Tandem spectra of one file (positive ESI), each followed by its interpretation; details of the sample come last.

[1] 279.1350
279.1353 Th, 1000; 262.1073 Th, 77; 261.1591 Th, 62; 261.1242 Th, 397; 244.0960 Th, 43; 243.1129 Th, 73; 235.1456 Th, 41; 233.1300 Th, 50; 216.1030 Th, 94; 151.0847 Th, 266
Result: Ion formula probably C14H19N2O4+. A better scan would help confirm this. (p = 0.76). RT 2.5 min.
Peaks: 279.1353 C14H19N2O4+ (precursor); 261.1242 C14H17N2O3+ loss of H2O; 243.1129 C14H15N2O2+ loss of 2 H2O; 235.1456 C13H19N2O2+ loss of CO2; 233.1300 C13H17N2O2+ loss of CH2O2; 216.1030 C13H14NO2+ loss of CH5NO2

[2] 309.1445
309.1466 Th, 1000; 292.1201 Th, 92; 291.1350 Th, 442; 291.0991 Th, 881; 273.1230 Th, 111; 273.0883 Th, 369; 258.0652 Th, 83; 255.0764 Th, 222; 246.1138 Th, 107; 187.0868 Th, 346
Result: The ion is C15H21N2O5+. RT 2.3 min.

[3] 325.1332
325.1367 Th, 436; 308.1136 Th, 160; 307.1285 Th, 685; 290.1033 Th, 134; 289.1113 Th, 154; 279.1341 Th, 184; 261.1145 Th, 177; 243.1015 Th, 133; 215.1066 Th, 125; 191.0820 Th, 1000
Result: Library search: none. No confident formula. RT 3.0 min.

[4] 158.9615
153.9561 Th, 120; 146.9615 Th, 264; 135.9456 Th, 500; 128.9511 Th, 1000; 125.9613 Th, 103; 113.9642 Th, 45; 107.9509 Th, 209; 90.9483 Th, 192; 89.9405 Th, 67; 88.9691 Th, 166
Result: Reads as inorganic or metal-containing ion. (p = 0.80). RT 2.3 min.

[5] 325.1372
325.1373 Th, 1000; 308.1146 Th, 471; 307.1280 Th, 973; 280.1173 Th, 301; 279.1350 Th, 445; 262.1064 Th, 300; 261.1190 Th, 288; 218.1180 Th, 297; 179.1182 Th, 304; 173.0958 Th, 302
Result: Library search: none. No confident formula. Precursor loses H2O to 307.1280, CH3NO to 280.1173. RT 2.8 min.

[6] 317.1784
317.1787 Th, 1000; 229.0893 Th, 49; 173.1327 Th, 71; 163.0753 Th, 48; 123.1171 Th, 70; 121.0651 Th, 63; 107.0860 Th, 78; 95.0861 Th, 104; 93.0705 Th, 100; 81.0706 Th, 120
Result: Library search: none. Formula candidates: C16H29O4S+, score 0.33. By mass alone: 173.1327 C13H17+, 123.1171 C9H15+, 107.0860 C8H11+, 95.0861 C7H11+, 93.0705 C7H9+, 81.0706 C6H9+. RT 3.0 min.

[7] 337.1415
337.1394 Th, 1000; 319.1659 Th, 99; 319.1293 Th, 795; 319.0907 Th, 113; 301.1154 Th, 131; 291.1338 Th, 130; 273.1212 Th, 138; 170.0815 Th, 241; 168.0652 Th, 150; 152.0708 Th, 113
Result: Ion C16H21N2O6+, likely [M+H]+ of C16H20N2O6; structure open. (p = 0.73). RT 2.5 min.
Peaks: 337.1394 C16H21N2O6+ (precursor); 319.1293 C16H19N2O5+ loss of H2O; 273.1212 C12H19NO6+•; 170.0815 C8H12NO3+ loss of C8H9NO3; 152.0708 C8H10NO2+ loss of C8H11NO4

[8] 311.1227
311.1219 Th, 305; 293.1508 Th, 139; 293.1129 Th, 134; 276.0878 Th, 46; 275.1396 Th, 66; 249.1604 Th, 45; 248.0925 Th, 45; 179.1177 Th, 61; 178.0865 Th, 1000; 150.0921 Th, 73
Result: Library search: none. No confident formula. Precursor loses H2O to 293.1129. By mass alone: 150.0921 C9H12NO+. RT 2.3 min.

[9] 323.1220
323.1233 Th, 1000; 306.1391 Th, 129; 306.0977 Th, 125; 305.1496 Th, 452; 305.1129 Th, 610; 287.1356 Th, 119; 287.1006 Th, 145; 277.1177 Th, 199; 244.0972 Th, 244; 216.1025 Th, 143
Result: Ion formula probably C15H19N2O6+. (p = 0.79). RT 2.6 min.
Peaks: 323.1233 C15H19N2O6+ (precursor); 306.0977 C15H16NO6+ loss of NH3; 244.0972 C14H14NO3+ loss of CH5NO3; 216.1025 C13H14NO2+ loss of C2H5NO4

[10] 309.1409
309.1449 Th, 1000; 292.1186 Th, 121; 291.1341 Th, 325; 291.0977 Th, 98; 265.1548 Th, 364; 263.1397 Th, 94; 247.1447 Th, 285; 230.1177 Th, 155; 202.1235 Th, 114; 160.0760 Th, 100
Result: Reads as calcium adduct ion (CaC10H27N3O3S+). (p = 0.53). RT 2.7 min.

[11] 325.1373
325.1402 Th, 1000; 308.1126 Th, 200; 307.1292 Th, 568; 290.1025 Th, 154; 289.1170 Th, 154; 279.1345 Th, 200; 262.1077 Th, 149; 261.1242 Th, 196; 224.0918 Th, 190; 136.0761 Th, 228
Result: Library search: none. No confident formula. Precursor loses NH3 to 308.1126, 2 H2O to 289.1170. By mass alone: 136.0761 C8H10NO+. Often a marker: 136.0761 (tyrosine immonium); isomers are possible. RT 2.5 min.

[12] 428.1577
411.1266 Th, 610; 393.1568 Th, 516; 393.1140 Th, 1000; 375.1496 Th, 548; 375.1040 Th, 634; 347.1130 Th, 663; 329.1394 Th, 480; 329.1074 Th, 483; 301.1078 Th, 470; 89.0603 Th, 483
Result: Ion C19H26NO10+, likely [M+NH4]+ of C19H22O10; structure open. (p = 0.87). RT 3.0 min.
Peaks: 347.1130 C18H19O7+ loss of CH7NO3; 301.1078 C17H17O5+ loss of C2H9NO5; 89.0603 C4H9O2+

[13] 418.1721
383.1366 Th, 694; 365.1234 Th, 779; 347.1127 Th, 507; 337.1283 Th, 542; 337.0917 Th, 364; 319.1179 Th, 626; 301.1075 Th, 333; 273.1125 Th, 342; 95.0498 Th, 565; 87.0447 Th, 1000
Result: Ion C18H28NO10+, likely [M+NH4]+ of C18H24O10; structure open. (p = 0.89). RT 3.0 min.
Peaks: 383.1366 C18H23O9+ loss of H2O + NH3; 365.1234 C18H21O8+ loss of 2 H2O + NH3; 347.1127 C18H19O7+ loss of H9NO3; 337.1283 C17H21O7+ loss of CH7NO3; 319.1179 C17H19O6+ loss of CH9NO4; 301.1075 C17H17O5+ loss of CH11NO5; 273.1125 C16H17O4+ loss of C2H11NO6; 95.0498 C6H7O+; 87.0447 C4H7O2+

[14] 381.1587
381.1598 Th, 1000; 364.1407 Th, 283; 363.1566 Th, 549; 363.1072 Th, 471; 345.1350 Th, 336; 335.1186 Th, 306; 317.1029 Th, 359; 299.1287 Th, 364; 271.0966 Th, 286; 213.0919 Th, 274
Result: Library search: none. No confident formula. Precursor loses C2H6O to 335.1186. RT 2.9 min.

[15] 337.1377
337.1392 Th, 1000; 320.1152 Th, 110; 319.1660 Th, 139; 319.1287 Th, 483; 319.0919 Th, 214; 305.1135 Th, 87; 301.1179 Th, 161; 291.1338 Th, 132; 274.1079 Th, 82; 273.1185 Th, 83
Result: Ion formula probably C16H21N2O6+. (p = 0.85). RT 2.7 min.
Peaks: 337.1392 C16H21N2O6+ (precursor); 320.1152 C16H18NO6+ loss of NH3; 305.1135 C15H17N2O5+ loss of CH4O; 274.1079 C15H16NO4+ loss of CH5NO2

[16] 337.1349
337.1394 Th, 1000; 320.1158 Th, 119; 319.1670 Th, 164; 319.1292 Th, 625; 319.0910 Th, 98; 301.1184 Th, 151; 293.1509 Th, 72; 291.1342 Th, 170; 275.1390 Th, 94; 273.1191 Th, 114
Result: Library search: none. No confident formula. Precursor loses CH2O2 + H2O to 273.1191. RT 2.5 min.

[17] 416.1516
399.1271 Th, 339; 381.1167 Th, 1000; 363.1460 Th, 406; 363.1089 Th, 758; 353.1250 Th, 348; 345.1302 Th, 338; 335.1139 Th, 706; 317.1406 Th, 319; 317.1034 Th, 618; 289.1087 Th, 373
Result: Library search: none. No confident formula. Precursor loses NH3 to 399.1271, H2O + NH3 to 381.1167. RT 2.9 min.

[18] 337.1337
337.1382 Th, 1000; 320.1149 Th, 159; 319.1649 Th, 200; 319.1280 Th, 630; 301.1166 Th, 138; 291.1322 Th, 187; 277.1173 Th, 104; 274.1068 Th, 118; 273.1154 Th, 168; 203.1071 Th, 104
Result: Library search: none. No confident formula. RT 2.8 min.

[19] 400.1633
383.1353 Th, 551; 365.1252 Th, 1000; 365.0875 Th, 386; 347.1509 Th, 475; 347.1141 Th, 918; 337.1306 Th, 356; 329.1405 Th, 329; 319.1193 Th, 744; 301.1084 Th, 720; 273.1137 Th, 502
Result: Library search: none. No confident formula. RT 2.9 min.

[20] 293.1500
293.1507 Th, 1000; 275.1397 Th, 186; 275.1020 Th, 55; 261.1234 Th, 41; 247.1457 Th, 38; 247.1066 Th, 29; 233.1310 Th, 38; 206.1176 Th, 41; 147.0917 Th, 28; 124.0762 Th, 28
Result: Ion C15H21N2O4+, likely [M+H]+ of C15H20N2O4; structure open. A better scan would help confirm this. (p = 0.81). RT 2.7 min.
Peaks: 293.1507 C15H21N2O4+ (precursor); 275.1397 C15H19N2O3+ loss of H2O; 261.1234 C14H17N2O3+ loss of CH4O; 247.1457 C14H19N2O2+ loss of CH2O2; 206.1176 C12H16NO2+ loss of C3H5NO2; 147.0917 C9H11N2+ loss of C6H10O4; 124.0762 C7H10NO+ loss of C8H11NO3

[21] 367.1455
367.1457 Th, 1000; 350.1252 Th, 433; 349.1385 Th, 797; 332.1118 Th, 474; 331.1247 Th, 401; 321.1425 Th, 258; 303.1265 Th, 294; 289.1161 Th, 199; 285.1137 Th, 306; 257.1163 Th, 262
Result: Ion formula probably C21H20FN2O3+. A better scan would help confirm this. (p = 0.72). RT 2.9 min.
Peaks: 367.1457 C21H20FN2O3+ (precursor); 331.1247 C21H16FN2O+ loss of 2 H2O; 321.1425 C20H18FN2O+ loss of CH2O2

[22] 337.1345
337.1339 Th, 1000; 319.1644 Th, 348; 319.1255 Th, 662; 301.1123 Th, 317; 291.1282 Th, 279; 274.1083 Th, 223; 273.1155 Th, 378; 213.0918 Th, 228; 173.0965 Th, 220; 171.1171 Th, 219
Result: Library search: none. No confident formula. Precursor loses H2O to 319.1255. By mass alone: 171.1171 C13H15+. RT 3.1 min.

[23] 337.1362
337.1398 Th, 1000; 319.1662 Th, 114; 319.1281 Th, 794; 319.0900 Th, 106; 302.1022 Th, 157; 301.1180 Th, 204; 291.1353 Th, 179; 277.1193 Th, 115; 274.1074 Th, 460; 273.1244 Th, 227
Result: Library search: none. No confident formula. RT 2.6 min.

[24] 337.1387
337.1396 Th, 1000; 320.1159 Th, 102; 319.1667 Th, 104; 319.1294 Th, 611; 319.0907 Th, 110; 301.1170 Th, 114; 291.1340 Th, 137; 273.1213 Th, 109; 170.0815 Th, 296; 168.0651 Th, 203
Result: Ion C16H21N2O6+, likely [M+H]+ of C16H20N2O6; structure open. (p = 0.71). RT 2.5 min.
Peaks: 337.1396 C16H21N2O6+ (precursor); 319.1294 C16H19N2O5+ loss of H2O; 291.1340 C15H19N2O4+ loss of CH2O2; 273.1213 C12H19NO6+•; 170.0815 C8H12NO3+ loss of C8H9NO3

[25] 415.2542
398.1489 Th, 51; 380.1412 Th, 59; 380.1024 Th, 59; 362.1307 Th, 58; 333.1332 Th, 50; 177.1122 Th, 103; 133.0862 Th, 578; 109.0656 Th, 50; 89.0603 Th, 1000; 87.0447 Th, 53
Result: [M+H]+ of C18H38O10, probably Nonaethylene glycol, OCCOCCOCCOCCOCCOCCOCCOCCOCCO. A better scan would help confirm this. (p = 0.77). RT 3.0 min.
Peaks: 177.1122 C8H17O4+; 133.0862 C6H13O3+; 109.0656 C7H9O+; 89.0603 C4H9O2+; 87.0447 C4H7O2+
Candidates for C18H38O10 [M+H]+, with the chance of each: Nonaethylene glycol, OCCOCCOCCOCCOCCOCCOCCOCCOCCO (0.77); other (0.23)

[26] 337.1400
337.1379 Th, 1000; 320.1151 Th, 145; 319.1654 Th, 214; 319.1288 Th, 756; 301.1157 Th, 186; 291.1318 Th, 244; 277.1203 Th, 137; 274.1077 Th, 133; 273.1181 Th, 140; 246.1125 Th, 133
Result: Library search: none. No confident formula. Precursor loses NH3 to 320.1151, C2H4O2 to 277.1203. RT 2.8 min.

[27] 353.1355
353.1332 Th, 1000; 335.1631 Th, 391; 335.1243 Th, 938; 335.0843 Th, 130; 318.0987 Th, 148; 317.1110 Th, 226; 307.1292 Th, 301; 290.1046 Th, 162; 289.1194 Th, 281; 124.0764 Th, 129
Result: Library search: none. No confident formula. Precursor loses H2O + NH3 to 318.0987, CH2O2 + H2O to 289.1194. By mass alone: 124.0764 C7H10NO+. RT 2.5 min.

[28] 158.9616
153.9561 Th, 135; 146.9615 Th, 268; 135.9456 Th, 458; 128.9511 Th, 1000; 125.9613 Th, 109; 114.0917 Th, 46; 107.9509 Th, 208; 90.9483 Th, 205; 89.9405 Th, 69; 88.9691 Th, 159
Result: Reads as inorganic or metal-containing ion. (p = 0.80). RT 2.4 min.

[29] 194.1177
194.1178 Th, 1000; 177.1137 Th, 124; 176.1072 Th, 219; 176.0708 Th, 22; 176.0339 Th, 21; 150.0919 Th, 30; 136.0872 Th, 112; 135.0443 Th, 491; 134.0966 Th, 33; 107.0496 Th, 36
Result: Ion C11H16NO2+, likely [M+H]+ of C11H15NO2; structure open. A better scan would help confirm this. (p = 0.89). RT 2.4 min.
Peaks: 194.1178 C11H16NO2+ (precursor); 176.1072 C11H14NO+ loss of H2O; 150.0919 C9H12NO+ loss of C2H4O; 135.0443 C8H7O2+ loss of C3H9N; 134.0966 C9H12N+ loss of C2H4O2; 107.0496 C7H7O+ loss of C4H9NO

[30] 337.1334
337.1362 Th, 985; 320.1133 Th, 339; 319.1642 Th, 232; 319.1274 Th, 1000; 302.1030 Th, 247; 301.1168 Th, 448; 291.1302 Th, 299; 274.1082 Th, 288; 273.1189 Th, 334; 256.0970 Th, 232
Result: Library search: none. No confident formula. Precursor loses CH2O2 + H2O to 273.1189. RT 3.0 min.

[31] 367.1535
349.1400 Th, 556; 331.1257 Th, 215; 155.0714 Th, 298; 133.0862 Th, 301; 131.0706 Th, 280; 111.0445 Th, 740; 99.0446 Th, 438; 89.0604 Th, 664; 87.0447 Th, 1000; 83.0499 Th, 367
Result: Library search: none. Formula candidates: C22H23O5+, score 0.82. If C22H23O5+: peaks explained: 155.0714 C8H11O3+, 131.0706 C6H11O3+, 111.0445 C6H7O2+, 99.0446 C5H7O2+, 87.0447 C4H7O2+, 83.0499 C5H7O+. RT 2.8 min.

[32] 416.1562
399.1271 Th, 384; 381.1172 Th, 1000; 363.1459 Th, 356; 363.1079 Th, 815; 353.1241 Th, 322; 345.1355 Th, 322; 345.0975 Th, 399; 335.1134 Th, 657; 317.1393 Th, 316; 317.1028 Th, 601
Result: Ion C18H26NO10+, likely [M+NH4]+ of C18H22O10; structure open. (p = 0.98). RT 2.8 min.
Peaks: 363.1079 C18H19O8+ loss of 2 H2O + NH3; 353.1241 C17H21O8+ loss of CH5NO2; 345.0975 C18H17O7+ loss of H9NO3; 335.1134 C17H19O7+ loss of CH7NO3; 317.1028 C17H17O6+ loss of CH9NO4

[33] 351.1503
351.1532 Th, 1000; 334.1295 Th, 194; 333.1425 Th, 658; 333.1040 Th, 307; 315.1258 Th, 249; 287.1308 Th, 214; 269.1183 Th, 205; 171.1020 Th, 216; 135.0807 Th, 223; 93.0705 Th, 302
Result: Ion formula probably C21H20FN2O2+. (p = 0.58). RT 3.0 min.
Peaks: 351.1532 C21H20FN2O2+ (precursor); 333.1425 C21H18FN2O+ loss of H2O; 315.1258 C21H17NO2+•; 287.1308 C20H17NO+•; 135.0807 C9H11O+
Candidates for C21H19FN2O2 [M+H]+, with the chance of each: O=C(O)C1CCC(c2cc3cccnc3c(-c3cccc(F)c3)n2)CC1 (0.21); O=c1c2ccccc2nc2n1-c1ccc(F)cc1C2(O)C1CCCCC1 (0.04); other (0.75)

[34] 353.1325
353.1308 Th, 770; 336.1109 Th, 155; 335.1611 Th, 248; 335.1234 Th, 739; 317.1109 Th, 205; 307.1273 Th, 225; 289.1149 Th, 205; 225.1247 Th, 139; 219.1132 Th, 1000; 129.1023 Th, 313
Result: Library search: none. Formula candidates: C14H22N2NaO7+, score 0.52; C20H21N2O2S+, score 0.47. The first would be C14H22N2O7 as [M+Na]+. If C14H22N2NaO7+: fragment formulas: 335.1234 C14H20N2NaO6+, 307.1273 C13H20N2NaO5+, 225.1247 C11H17N2O3+, 219.1132 C12H15N2O2+, 129.1023 C6H13N2O+. Precursor loses H2O to 335.1234, CH2O2 to 307.1273. RT 2.5 min.

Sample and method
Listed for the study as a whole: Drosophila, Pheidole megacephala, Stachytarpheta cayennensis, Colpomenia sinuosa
Instrument: Q Exactive
Preparation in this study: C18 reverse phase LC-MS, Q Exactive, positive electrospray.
Material: seawater dissolved organic matter
Extract: methanol (100%)
Latitude and longitude as deposited: 21.64 N, 158.07 W
Method: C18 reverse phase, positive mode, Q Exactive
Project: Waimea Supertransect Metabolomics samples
